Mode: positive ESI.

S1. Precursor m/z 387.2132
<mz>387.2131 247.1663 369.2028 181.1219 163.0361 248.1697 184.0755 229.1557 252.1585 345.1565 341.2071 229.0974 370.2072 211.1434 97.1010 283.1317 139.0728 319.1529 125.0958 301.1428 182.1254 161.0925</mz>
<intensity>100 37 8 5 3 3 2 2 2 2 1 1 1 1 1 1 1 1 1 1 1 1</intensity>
<ann>"C21H32NaO5+ (precursor)" "C14H24NaO2+" "C21H30NaO4+ loss of H2O" "C11H17O2+" "C7H8NaO3+" "" "" "C14H22NaO+" "" "" "" "" "" "" "" "" "" "" "" "" "" ""</ann>
Which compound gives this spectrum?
Likely formula C21H32O5 ([M+Na]+, ion C21H32NaO5+). Confidence 0.84. tR 230 s.
Candidates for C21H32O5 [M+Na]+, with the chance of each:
0.07 BCA 2, CC(=CCCC(C)C1=CCC(C)(O)C1CC1=C(O)C(O)CCC1=O)CO
0.07 Talarolutin B, CC1CC(=O)C2=C(O1)OC1(C)CCC3C(C)(C)C(O)CC(O)C3(C)C1C2
0.04 Tricycloalternarene 6a, CC(CCC(O)C(C)(C)O)C1=CCC2(C)OC3=C(CC12)C(=O)CCC3O
0.82 other

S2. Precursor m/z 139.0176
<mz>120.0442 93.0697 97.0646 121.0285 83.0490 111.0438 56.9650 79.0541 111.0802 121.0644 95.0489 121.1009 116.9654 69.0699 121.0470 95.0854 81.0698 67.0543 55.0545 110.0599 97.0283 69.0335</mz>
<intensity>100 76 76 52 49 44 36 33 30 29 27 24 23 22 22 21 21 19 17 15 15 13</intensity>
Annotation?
Reads as calcium adduct ion (CaC4H7N2O+). This scan alone may not settle the call. Confidence 0.77. tR 231 s.

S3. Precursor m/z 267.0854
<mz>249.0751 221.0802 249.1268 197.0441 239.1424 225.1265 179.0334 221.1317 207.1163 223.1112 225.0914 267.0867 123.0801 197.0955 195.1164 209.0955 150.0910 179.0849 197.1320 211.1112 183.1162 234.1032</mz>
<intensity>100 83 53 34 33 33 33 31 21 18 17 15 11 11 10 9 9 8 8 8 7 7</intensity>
<ann>"C13H13O5+ loss of H2O" "C12H13O4+ loss of CH2O2" "" "C9H9O5+ loss of C4H6O" "" "" "C9H7O4+ loss of C4H8O2" "" "" "" "" "C13H15O6+ (precursor)" "C8H11O+" "" "" "" "" "" "" "" "" ""</ann>
What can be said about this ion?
Likely formula C13H14O6 ([M+H]+, ion C13H15O6+). Confidence 0.84. tR 232 s.

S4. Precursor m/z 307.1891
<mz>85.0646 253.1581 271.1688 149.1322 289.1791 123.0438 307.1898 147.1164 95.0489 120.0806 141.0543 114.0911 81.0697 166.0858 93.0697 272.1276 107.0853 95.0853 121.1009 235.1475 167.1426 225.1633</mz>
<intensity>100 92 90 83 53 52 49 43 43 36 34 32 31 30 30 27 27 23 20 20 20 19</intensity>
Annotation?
Mass differences fit H2O to 289.1791, 2 H2O to 271.1688, 3 H2O to 253.1581. Small ions: 167.1426 C11H19O+, 149.1322 C11H17+, 147.1164 C11H15+, 141.0543 C7H9O3+, 123.0438 C7H7O2+, 120.0806 C8H10N+, 114.0911 C6H12NO+, 107.0853 C8H11+, 95.0853 C7H11+, 95.0489 C6H7O+, 93.0697 C7H9+, 85.0646 C5H9O+, 81.0697 C6H9+. Often a marker: 120.0806 (phenylalanine immonium); isomers are possible. tR 233 s.

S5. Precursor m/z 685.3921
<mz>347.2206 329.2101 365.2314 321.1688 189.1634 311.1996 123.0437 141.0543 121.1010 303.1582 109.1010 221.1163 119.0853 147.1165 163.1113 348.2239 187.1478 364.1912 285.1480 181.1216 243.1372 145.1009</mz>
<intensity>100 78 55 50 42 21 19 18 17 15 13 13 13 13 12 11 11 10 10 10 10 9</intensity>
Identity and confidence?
Formula candidates: C39H57O10+ (score 0.81, explains 93%). Top candidate: [M+H]+ of C39H56O10. If C39H57O10+: fragments: 365.2314 C21H33O5+, 347.2206 C21H31O4+, 329.2101 C21H29O3+, 321.1688 C18H25O5+, 311.1996 C21H27O2+, 303.1582 C18H23O4+, 285.1480 C18H21O3+, 243.1372 C16H19O2+, 221.1163 C13H17O3+, 189.1634 C14H21+, 187.1478 C14H19+, 181.1216 C11H17O2+, 163.1113 C11H15O+, 147.1165 C11H15+, 145.1009 C11H13+, 141.0543 C7H9O3+, 123.0437 C7H7O2+, 119.0853 C9H11+, 109.1010 C8H13+. tR 234 s.

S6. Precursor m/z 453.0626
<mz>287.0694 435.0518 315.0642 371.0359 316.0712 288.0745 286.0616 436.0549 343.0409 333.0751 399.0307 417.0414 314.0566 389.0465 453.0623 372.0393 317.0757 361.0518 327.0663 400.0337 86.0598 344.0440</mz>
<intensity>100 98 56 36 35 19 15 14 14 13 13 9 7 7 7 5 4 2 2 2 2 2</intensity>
<ann>"C19H11O3+" "C23H15O7S+ loss of H2O" "C20H11O4+" "" "" "" "C19H10O3+•" "" "C21H11O3S+" "C20H13O5+" "" "C23H13O6S+ loss of 2 H2O" "" "C22H13O5S+ loss of CH2O2 + H2O" "C23H17O8S+ (precursor)" "" "" "" "" "" "" ""</ann>
What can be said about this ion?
Likely formula C23H16O8S ([M+H]+, ion C23H17O8S+). Confidence 0.78. tR 234 s.

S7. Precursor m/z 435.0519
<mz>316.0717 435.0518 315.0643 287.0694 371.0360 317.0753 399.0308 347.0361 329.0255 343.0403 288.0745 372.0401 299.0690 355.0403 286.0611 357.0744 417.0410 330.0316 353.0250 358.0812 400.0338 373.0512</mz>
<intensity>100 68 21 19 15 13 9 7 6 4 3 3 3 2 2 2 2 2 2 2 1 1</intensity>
<ann>"C20H12O4+•" "C23H15O7S+ (precursor)" "C20H11O4+" "C19H11O3+" "" "" "" "C20H11O4S+ loss of C3H4O3" "" "" "" "" "" "" "" "" "" "" "" "" "" ""</ann>
What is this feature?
Ion formula probably C23H15O7S+. Another ion of the same compound would help confirm this. Confidence 0.76. tR 234 s.

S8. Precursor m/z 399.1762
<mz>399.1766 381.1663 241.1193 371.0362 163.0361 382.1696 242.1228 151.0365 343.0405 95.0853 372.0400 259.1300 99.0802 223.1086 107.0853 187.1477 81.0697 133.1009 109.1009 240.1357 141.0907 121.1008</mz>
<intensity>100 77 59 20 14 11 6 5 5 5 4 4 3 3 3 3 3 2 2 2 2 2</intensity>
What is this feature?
Mass differences fit H2O to 381.1663. Formula candidates: C21H28NaO6+ (score 0.75, explains 74%). Top candidate: [M+Na]+ of C21H28O6. If C21H28NaO6+: fragment formulas: 381.1663 C21H26NaO5+, 259.1300 C14H20NaO3+, 241.1193 C14H18NaO2+, 223.1086 C14H16NaO+, 163.0361 C7H8NaO3+, 151.0365 C6H8NaO3+, 99.0802 C6H11O+, 95.0853 C7H11+. tR 234 s.

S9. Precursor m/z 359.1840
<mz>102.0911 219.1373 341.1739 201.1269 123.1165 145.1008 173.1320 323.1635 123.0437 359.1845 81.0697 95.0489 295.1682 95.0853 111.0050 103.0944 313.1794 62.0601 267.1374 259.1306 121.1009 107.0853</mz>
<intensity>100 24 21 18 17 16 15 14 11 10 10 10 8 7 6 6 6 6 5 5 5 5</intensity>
<ann>"" "C14H19O2+" "C21H25O4+ loss of H2O" "C14H17O+" "C9H15+" "C11H13+" "C13H17+" "C21H23O3+ loss of 2 H2O" "C7H7O2+" "C21H27O5+ (precursor)" "C6H9+" "C6H7O+" "C20H23O2+ loss of CH2O2 + H2O" "C7H11+" "" "" "C20H25O3+ loss of CH2O2" "" "C18H19O2+ loss of C3H8O3" "" "" "C8H11+"</ann>
Best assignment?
Ion formula probably C21H27O5+. Confidence 0.84. tR 234 s.

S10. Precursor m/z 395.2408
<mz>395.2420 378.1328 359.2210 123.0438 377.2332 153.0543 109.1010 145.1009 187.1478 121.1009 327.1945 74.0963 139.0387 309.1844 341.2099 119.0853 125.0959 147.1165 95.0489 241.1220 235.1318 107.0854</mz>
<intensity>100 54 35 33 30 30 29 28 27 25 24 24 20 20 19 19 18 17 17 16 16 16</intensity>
<ann>"C22H35O6+ (precursor)" "" "C22H31O4+ loss of 2 H2O" "C7H7O2+" "" "C8H9O3+" "C8H13+" "C11H13+" "C14H19+" "" "C21H27O3+ loss of CH8O3" "" "C7H7O3+" "C21H25O2+ loss of CH10O4" "C22H29O3+ loss of 3 H2O" "C9H11+" "C8H13O+" "C11H15+" "C6H7O+" "" "C14H19O3+" "C8H11+"</ann>
What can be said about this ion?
Likely formula C22H34O6 ([M+H]+, ion C22H35O6+). Likely class: Prenol lipids. Confidence 0.75. tR 236 s.

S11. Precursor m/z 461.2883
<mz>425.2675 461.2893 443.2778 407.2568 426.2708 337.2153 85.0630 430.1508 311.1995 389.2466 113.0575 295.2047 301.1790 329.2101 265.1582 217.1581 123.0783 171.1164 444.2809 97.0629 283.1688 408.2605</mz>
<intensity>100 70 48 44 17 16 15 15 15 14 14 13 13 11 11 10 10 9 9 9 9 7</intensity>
<ann>"C27H37O4+ loss of 2 H2O" "C27H41O6+ (precursor)" "C27H39O5+ loss of H2O" "C27H35O3+ loss of 3 H2O" "" "" "" "" "C21H27O2+" "C27H33O2+ loss of H8O4" "" "C21H27O+" "C19H25O3+" "C21H29O3+" "" "C15H21O+" "" "C13H15+" "" "" "C19H23O2+" ""</ann>
Which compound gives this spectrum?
Likely formula C27H40O6 ([M+H]+, ion C27H41O6+). Likely class: Steroids and steroid derivatives. Confidence 0.77. tR 236 s.

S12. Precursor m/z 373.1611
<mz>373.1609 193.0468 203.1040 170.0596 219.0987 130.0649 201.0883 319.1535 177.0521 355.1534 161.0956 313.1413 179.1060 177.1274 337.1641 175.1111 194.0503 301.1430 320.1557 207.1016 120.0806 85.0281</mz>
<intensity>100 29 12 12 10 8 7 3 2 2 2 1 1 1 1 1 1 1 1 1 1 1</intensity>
<ann>"C19H26NaO6+ (precursor)" "C8H10NaO4+" "C11H16NaO2+" "" "C11H16NaO3+" "" "C11H14NaO2+" "C18H23O5+ loss of CH3NaO" "C8H10NaO3+" "" "C11H13O+" "C17H22NaO4+ loss of C2H4O2" "C11H15O2+" "C12H17O+" "C18H25O6+ loss of CHNa" "C12H15O+" "" "" "" "" "" ""</ann>
Which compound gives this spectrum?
Likely formula C19H26O6 ([M+Na]+, ion C19H26NaO6+). Confidence 0.89. tR 237 s.

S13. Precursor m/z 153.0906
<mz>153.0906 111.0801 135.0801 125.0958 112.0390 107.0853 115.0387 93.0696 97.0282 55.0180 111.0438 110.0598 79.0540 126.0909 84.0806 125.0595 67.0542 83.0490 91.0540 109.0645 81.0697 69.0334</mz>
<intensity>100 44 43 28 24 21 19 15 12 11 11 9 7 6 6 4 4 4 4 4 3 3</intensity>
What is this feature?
Mass differences fit H2O to 135.0801, CO to 125.0958, C2H2O to 111.0801, CH2O2 to 107.0853. Small ions: 135.0801 C9H11O+, 125.0958 C8H13O+, 125.0595 C7H9O2+, 111.0801 C7H11O+, 111.0438 C6H7O2+, 110.0598 C6H8NO+, 109.0645 C7H9O+, 107.0853 C8H11+, 97.0282 C5H5O2+, 93.0696 C7H9+, 91.0540 C7H7+, 84.0806 C5H10N+, 83.0490 C5H7O+, 81.0697 C6H9+, 79.0540 C6H7+, 69.0334 C4H5O+, 67.0542 C5H7+, 55.0180 C3H3O+. tR 238 s.

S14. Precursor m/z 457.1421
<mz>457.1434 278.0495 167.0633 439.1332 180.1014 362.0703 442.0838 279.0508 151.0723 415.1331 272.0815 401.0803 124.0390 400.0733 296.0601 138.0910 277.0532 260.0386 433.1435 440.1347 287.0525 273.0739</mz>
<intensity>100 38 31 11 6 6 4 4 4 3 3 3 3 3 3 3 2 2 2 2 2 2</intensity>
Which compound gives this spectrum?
Small ions: 138.0910 C8H12NO+, 124.0390 C6H6NO2+. tR 238 s.

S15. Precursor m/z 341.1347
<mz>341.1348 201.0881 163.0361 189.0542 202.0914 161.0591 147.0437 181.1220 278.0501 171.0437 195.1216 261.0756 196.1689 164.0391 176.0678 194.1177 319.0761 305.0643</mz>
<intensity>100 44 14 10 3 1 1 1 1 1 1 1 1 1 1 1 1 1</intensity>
<ann>"C18H22NaO5+ (precursor)" "C11H14NaO2+" "C7H8NaO3+" "C11H9O3+" "" "" "" "" "" "" "" "" "" "" "" "" "" ""</ann>
Which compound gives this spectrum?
Likely formula C18H22O5 ([M+Na]+, ion C18H22NaO5+). Another ion of the same compound would help confirm this. Confidence 0.81. tR 238 s.

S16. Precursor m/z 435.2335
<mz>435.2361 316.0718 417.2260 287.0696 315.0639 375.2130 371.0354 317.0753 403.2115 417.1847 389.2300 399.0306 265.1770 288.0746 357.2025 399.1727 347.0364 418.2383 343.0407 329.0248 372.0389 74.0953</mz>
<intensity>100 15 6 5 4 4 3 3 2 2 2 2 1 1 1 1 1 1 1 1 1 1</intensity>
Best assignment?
Ion formula probably C22H36NaO7+. This scan alone may not settle the call. tR 239 s.

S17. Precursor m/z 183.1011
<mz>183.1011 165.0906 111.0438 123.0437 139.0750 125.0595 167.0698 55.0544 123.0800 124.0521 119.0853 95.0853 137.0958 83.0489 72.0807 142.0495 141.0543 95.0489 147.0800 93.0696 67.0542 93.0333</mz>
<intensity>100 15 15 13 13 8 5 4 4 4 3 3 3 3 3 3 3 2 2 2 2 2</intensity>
<ann>"C10H15O3+ (precursor)" "C10H13O2+ loss of H2O" "C6H7O2+ loss of C4H8O" "C7H7O2+ loss of C3H8O" "C8H11O2+ loss of C2H4O" "C7H9O2+ loss of C3H6O" "C9H11O3+ loss of CH4" "C4H7+" "C8H11O+ loss of C2H4O2" "C7H8O2+•" "C9H11+ loss of CH2O2 + H2O" "C7H11+ loss of C3H4O3" "C9H13O+ loss of CH2O2" "C5H7O+" "" "" "C7H9O3+ loss of C3H6" "C6H7O+ loss of C4H8O2" "C10H11O+ loss of 2 H2O" "C7H9+ loss of C3H6O3" "C5H7+" "C6H5O+ loss of C4H10O2"</ann>
What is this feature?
Likely formula C10H14O3 ([M+H]+, ion C10H15O3+). Confidence 0.85. tR 239 s.

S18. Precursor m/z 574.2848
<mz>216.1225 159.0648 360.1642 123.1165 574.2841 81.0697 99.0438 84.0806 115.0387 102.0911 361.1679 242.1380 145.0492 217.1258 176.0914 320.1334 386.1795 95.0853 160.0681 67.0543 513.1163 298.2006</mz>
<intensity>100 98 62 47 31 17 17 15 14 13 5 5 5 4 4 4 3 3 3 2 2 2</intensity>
<ann>"C10H18NO4+" "C7H11O4+" "C16H26NO8+" "C9H15+" "C27H44NO12+ (precursor)" "C6H9+" "C5H7O2+" "C5H10N+" "C5H7O3+" "C5H12NO+" "" "C12H20NO4+" "C6H9O4+" "" "C7H14NO4+" "" "" "" "" "" "" ""</ann>
Which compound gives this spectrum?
Ion formula probably C27H44NO12+. Confidence 0.78. tR 239 s.

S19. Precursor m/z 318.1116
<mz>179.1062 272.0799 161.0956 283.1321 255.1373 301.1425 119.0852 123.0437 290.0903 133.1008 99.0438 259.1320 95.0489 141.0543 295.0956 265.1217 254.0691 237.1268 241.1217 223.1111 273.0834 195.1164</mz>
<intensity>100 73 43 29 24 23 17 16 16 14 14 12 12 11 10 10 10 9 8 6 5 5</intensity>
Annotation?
Small ions: 141.0543 C7H9O3+, 133.1008 C10H13+, 123.0437 C7H7O2+, 119.0852 C9H11+, 99.0438 C5H7O2+, 95.0489 C6H7O+. tR 240 s.

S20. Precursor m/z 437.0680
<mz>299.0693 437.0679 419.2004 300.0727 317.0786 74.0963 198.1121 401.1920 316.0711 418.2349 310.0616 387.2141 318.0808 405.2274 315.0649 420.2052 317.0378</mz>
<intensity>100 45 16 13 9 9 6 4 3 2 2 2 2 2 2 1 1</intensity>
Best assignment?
Small ions: 74.0963 C4H12N+. tR 240 s.

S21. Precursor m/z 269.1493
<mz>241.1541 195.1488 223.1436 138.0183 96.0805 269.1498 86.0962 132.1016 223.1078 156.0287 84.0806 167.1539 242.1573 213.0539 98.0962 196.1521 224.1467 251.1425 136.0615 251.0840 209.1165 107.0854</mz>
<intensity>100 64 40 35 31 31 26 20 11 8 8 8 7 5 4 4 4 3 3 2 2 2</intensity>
<ann>"C12H21N2O3+ loss of CO" "C11H19N2O+ loss of C2H2O3" "C12H19N2O2+ loss of CH2O2" "C6H4NO3+" "C6H10N+" "C13H21N2O4+ (precursor)" "C5H12N+" "C6H14NO2+" "C11H15N2O3+ loss of C2H6O" "C6H6NO4+" "C5H10N+" "C10H19N2+" "" "" "C6H12N+" "" "" "" "" "" "" ""</ann>
What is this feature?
Likely formula C13H20N2O4 ([M+H]+, ion C13H21N2O4+). This scan alone may not settle the call. Confidence 0.86. tR 240 s.
Candidates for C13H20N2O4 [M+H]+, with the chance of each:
0.20 Gramipiperazine B, CCC(C)C1NC(=O)C2CCCC(C(=O)O)N2C1=O
0.80 other

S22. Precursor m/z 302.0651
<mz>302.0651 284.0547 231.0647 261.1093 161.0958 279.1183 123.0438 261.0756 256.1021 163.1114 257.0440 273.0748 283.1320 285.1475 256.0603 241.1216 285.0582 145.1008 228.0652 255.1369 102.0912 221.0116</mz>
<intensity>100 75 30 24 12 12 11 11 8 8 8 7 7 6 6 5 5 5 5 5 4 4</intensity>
<ann>"C15H12NO6+ (precursor)" "C15H10NO5+ loss of H2O" "C13H11O4+ loss of C2HNO2" "" "" "" "C7H7O2+" "" "" "" "C14H9O5+ loss of CH3NO" "" "" "" "C14H10NO4+ loss of CH2O2" "" "" "" "C13H10NO3+ loss of C2H2O3" "" "" ""</ann>
What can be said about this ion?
Likely formula C15H11NO6 ([M+H]+, ion C15H12NO6+). This scan alone may not settle the call. Confidence 0.71. tR 240 s.

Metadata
Species: Alternaria
Acquired on: Q Exactive
Preparation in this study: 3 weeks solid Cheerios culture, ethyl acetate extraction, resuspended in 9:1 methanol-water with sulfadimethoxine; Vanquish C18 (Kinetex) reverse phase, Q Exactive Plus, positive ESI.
Time: 3 weeks
Method: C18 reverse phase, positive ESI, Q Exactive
Extract: ethyl acetate
Material: fungal culture extract
Title: Chemical and Genetic Fungal Diversity
